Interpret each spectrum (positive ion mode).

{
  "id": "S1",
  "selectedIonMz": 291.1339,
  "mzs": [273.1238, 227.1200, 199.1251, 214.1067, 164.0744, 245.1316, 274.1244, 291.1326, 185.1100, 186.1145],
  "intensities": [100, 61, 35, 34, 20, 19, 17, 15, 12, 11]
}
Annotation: Precursor loses H2O to 273.1238, CH2O2 + H2O to 227.1200. The ion is C15H19N2O4+. A better scan would help confirm this. RT 48 s.

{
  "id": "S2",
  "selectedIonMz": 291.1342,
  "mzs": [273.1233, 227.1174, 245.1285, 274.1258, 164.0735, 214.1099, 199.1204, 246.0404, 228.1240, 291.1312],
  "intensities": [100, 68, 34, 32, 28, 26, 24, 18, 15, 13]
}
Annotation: Precursor loses H2O to 273.1233, CH2O2 to 245.1285, CH2O2 + H2O to 227.1174. Ion C15H19N2O4+, likely [M+H]+ of C15H18N2O4; structure open. RT 55 s.
Structure candidates for C15H18N2O4 [M+H]+, most likely first: Cn1c(CCCO)c(CO)c2c1C(=O)C=C(N1CC1)C2=O (0.07) | CC1(C)CC(=C(CO)C(=O)C(=O)O)NN1c1ccccc1 (in silico) (0.06) | something else (0.87)

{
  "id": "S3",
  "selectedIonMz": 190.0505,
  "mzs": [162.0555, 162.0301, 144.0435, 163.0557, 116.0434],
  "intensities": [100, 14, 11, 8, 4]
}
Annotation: Precursor loses CO to 162.0555. [M+H]+ of C10H7NO3, probably Kynurenic acid, O=C(O)c1cc(=O)c2ccccc2[nH]1. RT 68 s.
Structure candidates for C10H7NO3 [M+H]+, most likely first: Kynurenic acid, O=C(O)c1cc(=O)c2ccccc2[nH]1 (0.77) | 8-hydroxy-2-quinolinecarboxylic acid, O=C(O)c1ccc2cccc(O)c2n1 (0.05) | something else (0.18)

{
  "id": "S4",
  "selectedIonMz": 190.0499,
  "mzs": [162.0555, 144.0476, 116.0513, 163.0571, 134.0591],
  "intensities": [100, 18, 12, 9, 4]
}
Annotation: Precursor loses CO to 162.0555. Tentatively Kynurenic acid, O=C(O)c1cc(=O)c2ccccc2[nH]1 (C10H7NO3, [M+H]+). A better scan would help confirm this. RT 73 s.
Structure candidates for C10H7NO3 [M+H]+, most likely first: Kynurenic acid, O=C(O)c1cc(=O)c2ccccc2[nH]1 (0.60) | 8-hydroxy-2-quinolinecarboxylic acid, O=C(O)c1ccc2cccc(O)c2n1 (0.04) | something else (0.36)

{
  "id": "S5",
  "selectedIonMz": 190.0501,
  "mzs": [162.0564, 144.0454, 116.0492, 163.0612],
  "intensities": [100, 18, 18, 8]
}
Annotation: Precursor loses CO to 162.0564, CH2O2 to 144.0454, C2H2O3 to 116.0492. The ion is C10H8NO3+. A better scan would help confirm this. RT 75 s.

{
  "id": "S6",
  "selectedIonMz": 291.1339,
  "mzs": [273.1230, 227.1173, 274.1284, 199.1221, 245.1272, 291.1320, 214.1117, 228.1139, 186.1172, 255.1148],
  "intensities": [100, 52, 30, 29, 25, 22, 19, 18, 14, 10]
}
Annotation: Precursor loses H2O to 273.1230, 2 H2O to 255.1148, CH2O2 to 245.1272, CH2O2 + H2O to 227.1173. Peaks explained: 273.1230 C15H17N2O3+, 245.1272 C14H17N2O2+, 227.1173 C14H15N2O+, 199.1221 C13H15N2+. Ion C15H19N2O4+, likely [M+H]+ of C15H18N2O4; structure open. RT 88 s.

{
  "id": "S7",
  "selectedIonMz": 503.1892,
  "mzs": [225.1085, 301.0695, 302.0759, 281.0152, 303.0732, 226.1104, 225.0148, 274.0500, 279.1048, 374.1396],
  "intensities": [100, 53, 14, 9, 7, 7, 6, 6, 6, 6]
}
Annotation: Tentative composition C22H32KN4O7+. Another ion of the same compound would help confirm this. RT 155 s.

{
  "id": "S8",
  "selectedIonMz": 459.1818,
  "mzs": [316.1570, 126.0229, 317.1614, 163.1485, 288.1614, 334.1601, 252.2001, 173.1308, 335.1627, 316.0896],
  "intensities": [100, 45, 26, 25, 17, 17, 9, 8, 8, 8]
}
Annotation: Ion C17H35N2O8S2+, likely [M+H]+ of C17H34N2O8S2; structure open. RT 190 s.
Structure candidates for C17H34N2O8S2 [M+H]+, most likely first: O=C(CCCCCCCCCCCC(=O)NCCS(=O)(=O)O)NCCS(=O)(=O)O (in silico) (0.20) | something else (0.80)

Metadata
Source given for the study: animalia
Instrument: maXis
Preparation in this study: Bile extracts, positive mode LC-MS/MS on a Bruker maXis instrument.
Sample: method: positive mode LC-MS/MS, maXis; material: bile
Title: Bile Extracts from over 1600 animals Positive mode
